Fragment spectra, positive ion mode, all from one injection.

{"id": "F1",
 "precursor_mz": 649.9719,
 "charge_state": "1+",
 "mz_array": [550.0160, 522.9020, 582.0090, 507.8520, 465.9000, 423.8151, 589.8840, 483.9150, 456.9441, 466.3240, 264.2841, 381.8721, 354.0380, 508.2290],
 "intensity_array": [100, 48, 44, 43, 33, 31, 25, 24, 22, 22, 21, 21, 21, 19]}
Likely inorganic or metal-containing ion. Elutes at 42.7 min.

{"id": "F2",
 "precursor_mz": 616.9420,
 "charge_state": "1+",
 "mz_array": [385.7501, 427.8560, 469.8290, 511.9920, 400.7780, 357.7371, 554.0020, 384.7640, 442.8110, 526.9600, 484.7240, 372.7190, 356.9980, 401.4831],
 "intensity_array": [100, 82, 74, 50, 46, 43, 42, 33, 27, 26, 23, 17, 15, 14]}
Likely inorganic or metal-containing ion. Elutes at 42.7 min.

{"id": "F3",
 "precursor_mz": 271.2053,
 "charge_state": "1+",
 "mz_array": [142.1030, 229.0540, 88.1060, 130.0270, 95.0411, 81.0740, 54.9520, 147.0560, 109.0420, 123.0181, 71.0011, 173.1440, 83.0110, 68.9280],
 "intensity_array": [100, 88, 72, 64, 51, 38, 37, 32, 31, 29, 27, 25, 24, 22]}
No confident formula. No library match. Elutes at 42.7 min.

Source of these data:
Source: Homo sapiens
MS platform: Orbitrap Eclipse
Preparation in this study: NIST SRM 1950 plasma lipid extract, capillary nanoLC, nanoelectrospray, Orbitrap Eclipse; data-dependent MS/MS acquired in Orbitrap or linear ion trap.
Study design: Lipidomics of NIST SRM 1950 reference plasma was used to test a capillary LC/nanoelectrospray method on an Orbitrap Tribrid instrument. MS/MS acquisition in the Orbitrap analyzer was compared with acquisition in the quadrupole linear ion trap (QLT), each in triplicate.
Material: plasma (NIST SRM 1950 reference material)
Method: MS/MS in quadrupole linear ion trap
Title: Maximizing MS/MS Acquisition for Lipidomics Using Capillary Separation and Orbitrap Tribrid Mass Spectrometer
